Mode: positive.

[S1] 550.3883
81.071	8
91.052	4
93.069	11 [C7H9+]
95.085	8 [C7H11+]
105.069	20 [C8H9+]
107.048	57 [C7H7O+]
107.085	27 [C8H11+]
109.101	12 [C8H13+]
119.086	20 [C9H11+]
121.100	19
131.086	15
133.102	16
135.116	6
145.102	47
146.106	3
147.116	7
149.096	100 [C10H13O+]
149.132	5
150.100	5
159.117	32 [C12H15+]
161.137	4
167.108	8
173.132	23
199.149	5
201.164	90
202.167	9
367.261	43 [C25H35O2+]
368.263	6
-> Ion formula probably C35H52NO4+. Confidence 0.58. tR 16.9 min.

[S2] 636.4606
105.070	14 [C8H9+]
107.048	26 [C7H7O+]
107.086	39 [C8H11+]
109.102	27
119.084	30 [C9H11+]
121.100	38
123.117	20
133.102	25
135.114	22
145.100	17 [C11H13+]
147.115	46
149.095	33 [C10H13O+]
149.132	16
157.102	14
159.117	35
161.132	49
171.115	17
173.133	30
175.147	45
185.132	17 [C14H17+]
187.145	15
199.147	15 [C15H19+]
201.164	58 [C15H21+]
213.164	19
215.180	21
269.225	100 [C20H29+]
271.239	25
287.236	28 [C20H31O+]
-> Likely formula C40H58O5 ([M+NH4]+, ion C40H62NO5+). Confidence 0.78. tR 16.6 min.

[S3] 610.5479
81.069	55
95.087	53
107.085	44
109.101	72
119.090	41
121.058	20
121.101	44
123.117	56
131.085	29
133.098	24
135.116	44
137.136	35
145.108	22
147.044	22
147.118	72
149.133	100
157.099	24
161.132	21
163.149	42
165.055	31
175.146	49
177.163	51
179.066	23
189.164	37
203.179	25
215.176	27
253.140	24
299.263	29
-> Fragments with one fitting formula: 131.085 C10H11+, 109.101 C8H13+, 107.085 C8H11+. Formula: undetermined. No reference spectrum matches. tR 16.8 min.

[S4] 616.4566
95.086	18 [C7H11+]
109.101	32 [C8H13+]
121.099	12
123.115	15
135.117	22
137.133	8
147.116	11
149.132	23
161.132	10
163.147	17 [C12H19+]
175.148	13
177.163	23 [C13H21+]
189.161	11
191.056	12
191.178	41 [C14H23+]
203.180	32 [C15H23+]
205.194	30 [C15H25+]
217.196	28
219.210	16 [C16H27+]
231.209	16 [C17H27+]
243.207	13
285.257	21 [C21H33+]
313.280	8
325.287	16 [C24H37+]
327.304	28 [C24H39+]
339.303	11 [C25H39+]
409.380	100 [C30H49+]
410.384	11
-> Ion formula probably C37H62NO6+. Confidence 0.58. tR 16.8 min.
Possible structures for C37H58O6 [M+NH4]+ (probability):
C=C(C)C1CCC2(COC(=O)CCC(=O)OC)CCC3(C)C(CCC4C5(C)CCC(OC(C)=O)C(C)(C)C5CCC43C)C12 0.06
C=C(C)C1CCC2(C(=O)O)CCC3(C)C(CCC4C5(C)CCC(OC(=O)CC(C)(C)CC(=O)O)C(C)(C)C5CCC43C)C12 0.04
C=C(C)C1CCC2(C(=O)O)CCC3(C)C(CCC4C5(C)CCC(OC(=O)CC(C)(CC)C(=O)O)C(C)(C)C5CCC43C)C12 0.03
not listed 0.87

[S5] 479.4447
71.085	2
81.069	2
83.050	3
83.087	1
85.066	3
97.100	3
109.101	2
111.080	10 [C7H11O+]
111.114	2
121.101	2
123.116	3
135.115	3
139.112	2
149.133	2
345.345	1
363.359	3
401.409	7
402.417	1
419.423	100 [C29H55O+ loss of C2H4O2]
420.422	18
445.364	3
463.373	1
479.443	85 [C31H59O3+ (precursor)]
-> Ion formula probably C31H59O3+. Confidence 0.81. tR 16.9 min.
Possible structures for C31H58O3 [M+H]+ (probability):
CC(=O)OC1C(C)C(C)C2OC(C)(CCCC(C)CCCC(C)CCCC(C)C)CCC2C1C 0.14
not listed 0.86

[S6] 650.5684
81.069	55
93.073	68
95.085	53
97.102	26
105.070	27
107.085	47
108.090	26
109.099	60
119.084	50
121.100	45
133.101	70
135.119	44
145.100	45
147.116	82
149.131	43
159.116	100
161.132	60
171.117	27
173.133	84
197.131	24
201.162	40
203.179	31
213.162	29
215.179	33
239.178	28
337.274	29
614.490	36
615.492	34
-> Fragments with one fitting formula: 159.116 C12H15+, 145.100 C11H13+, 119.084 C9H11+, 107.085 C8H11+, 97.102 C7H13+, 95.085 C7H11+, 81.069 C6H9+. Tentative formulas, best first: C40H76NO5+, score 0.40. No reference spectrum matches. tR 16.9 min.

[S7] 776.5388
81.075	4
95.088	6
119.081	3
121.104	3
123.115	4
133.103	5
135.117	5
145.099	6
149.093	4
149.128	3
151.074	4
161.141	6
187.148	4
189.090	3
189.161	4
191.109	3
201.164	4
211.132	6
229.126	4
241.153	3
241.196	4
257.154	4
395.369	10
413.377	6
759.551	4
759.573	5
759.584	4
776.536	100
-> Fragments with one fitting formula: 119.081 C4H11N2O2+. Formula: undetermined. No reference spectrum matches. tR 17.0 min.

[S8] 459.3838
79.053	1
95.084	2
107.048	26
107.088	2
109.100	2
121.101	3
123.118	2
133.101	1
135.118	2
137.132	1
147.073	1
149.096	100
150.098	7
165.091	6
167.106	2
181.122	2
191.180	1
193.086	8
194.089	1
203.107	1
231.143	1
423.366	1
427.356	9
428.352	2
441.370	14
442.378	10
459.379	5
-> Tentative formulas, best first: C30H51O3+, score 0.89. If C30H51O3+: main product ions: 441.370 C30H49O2+, 427.356 C29H47O2+, 165.091 C10H13O2+, 149.096 C10H13O+, 107.048 C7H7O+. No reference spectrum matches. tR 17.0 min.

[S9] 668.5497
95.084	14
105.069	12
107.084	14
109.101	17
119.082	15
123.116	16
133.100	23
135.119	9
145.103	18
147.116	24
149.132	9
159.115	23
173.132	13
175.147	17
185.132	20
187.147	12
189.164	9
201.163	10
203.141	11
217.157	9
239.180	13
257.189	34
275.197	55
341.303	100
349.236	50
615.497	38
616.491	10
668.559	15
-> Fragments with one fitting formula: 109.101 C8H13+, 107.084 C8H11+. Formula: undetermined. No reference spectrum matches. tR 16.5 min.

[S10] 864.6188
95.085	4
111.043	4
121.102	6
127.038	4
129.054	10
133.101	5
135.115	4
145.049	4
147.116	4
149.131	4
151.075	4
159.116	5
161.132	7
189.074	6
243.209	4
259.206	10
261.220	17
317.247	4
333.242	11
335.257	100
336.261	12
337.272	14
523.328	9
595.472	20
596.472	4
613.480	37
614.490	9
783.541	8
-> Fragments with one fitting formula: 129.054 C6H9O3+. Formula: undetermined. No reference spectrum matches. tR 17.1 min.

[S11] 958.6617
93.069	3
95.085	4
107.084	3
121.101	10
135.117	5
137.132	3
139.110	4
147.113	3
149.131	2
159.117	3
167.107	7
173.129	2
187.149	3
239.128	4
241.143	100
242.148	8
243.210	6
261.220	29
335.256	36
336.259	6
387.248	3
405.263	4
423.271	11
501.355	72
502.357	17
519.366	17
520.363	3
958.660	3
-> Fragments with one fitting formula: 167.107 C10H15O2+. Formula: undetermined. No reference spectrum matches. tR 17.0 min.

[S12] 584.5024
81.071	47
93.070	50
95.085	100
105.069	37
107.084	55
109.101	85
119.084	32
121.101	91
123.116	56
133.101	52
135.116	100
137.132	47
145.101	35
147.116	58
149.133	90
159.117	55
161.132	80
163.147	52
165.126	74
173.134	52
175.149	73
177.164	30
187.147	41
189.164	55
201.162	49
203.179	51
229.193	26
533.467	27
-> Fragments with one fitting formula: 163.147 C12H19+, 145.101 C11H13+, 137.132 C10H17+, 109.101 C8H13+, 105.069 C8H9+, 95.085 C7H11+. Formula: undetermined. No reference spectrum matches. tR 17.0 min.

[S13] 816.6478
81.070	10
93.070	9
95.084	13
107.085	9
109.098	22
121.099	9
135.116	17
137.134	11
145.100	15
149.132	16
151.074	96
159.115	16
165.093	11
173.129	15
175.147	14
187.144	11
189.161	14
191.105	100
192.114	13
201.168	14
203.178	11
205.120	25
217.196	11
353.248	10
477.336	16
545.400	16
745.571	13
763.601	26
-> Fragments with one fitting formula: 145.100 C11H13+, 107.085 C8H11+, 95.084 C7H11+, 93.070 C7H9+, 81.070 C6H9+. Formula: undetermined. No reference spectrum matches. tR 16.6 min.

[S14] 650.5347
81.069	6 [C6H9+]
119.085	11 [C9H11+]
121.102	11
133.100	13
135.118	7
147.117	15
149.134	10
159.117	7 [C12H15+]
161.130	13
173.132	10
175.147	7
231.207	7
241.194	15 [C18H25+]
259.205	86 [C18H27O+]
260.210	9
265.255	8
315.228	6
333.242	71 [C21H33O3+]
334.243	9
335.255	9
337.267	8
338.274	6
339.288	100 [C21H39O3+]
340.295	8
597.491	21
614.485	7
615.496	88 [C39H67O5+ loss of H2O + NH3]
616.496	14
-> Ion formula probably C39H72NO6+. tR 16.7 min.

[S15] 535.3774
81.069	5 [C6H9+]
88.076	4
93.070	3
95.085	12 [C7H11+]
105.069	7 [C8H9+]
107.049	13 [C7H7O+]
107.085	16 [C8H11+]
109.101	17 [C8H13+]
111.117	3
119.085	11 [C9H11+]
121.100	17
123.115	11
131.085	4
133.099	18
135.116	9
147.116	32
148.120	4
149.095	32 [C10H13O+]
149.138	3
150.100	4
159.118	4
161.132	12
167.103	4
175.148	5
201.161	5
203.179	100 [C15H23+]
204.183	9
369.278	4 [C25H37O2+]
-> Ion formula probably C35H51O4+. Confidence 0.62. tR 17.0 min.

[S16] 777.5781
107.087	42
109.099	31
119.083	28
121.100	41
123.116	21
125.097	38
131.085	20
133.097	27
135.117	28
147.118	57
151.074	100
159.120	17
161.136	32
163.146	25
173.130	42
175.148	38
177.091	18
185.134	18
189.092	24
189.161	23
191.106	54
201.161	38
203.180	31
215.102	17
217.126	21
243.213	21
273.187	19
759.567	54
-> Losses from the precursor: H2O to 759.567. Fragments with one fitting formula: 131.085 C10H11+. Formula: undetermined. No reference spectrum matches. tR 16.9 min.

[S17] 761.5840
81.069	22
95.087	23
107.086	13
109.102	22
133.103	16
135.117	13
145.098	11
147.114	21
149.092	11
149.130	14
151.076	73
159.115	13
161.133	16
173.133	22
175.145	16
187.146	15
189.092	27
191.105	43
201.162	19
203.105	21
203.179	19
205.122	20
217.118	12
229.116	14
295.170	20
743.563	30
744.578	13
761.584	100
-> Fragments with one fitting formula: 151.076 C9H11O2+, 81.069 C6H9+. Formula: undetermined. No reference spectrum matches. tR 17.0 min.

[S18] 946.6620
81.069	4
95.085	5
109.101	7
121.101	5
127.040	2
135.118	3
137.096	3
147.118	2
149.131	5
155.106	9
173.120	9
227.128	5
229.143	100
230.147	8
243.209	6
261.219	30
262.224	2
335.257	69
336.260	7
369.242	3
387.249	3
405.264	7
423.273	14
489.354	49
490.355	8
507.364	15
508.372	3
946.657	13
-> Fragments with one fitting formula: 109.101 C8H13+, 95.085 C7H11+. Formula: undetermined. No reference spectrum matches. tR 17.0 min.

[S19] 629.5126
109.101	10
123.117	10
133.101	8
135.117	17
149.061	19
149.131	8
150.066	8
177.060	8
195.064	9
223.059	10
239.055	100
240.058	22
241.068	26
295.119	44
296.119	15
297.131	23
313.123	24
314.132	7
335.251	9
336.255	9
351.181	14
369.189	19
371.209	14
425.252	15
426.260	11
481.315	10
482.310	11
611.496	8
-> Fragments with one fitting formula: 109.101 C8H13+. Formula: undetermined. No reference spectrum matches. tR 16.9 min.

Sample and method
Source given for the study: eudicotyledons
Acquired on: Maxis II q-TOF
Preparation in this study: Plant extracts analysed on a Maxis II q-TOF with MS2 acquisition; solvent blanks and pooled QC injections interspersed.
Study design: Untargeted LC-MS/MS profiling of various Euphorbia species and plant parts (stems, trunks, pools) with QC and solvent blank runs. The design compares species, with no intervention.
Project: Various plant parts
MassIVE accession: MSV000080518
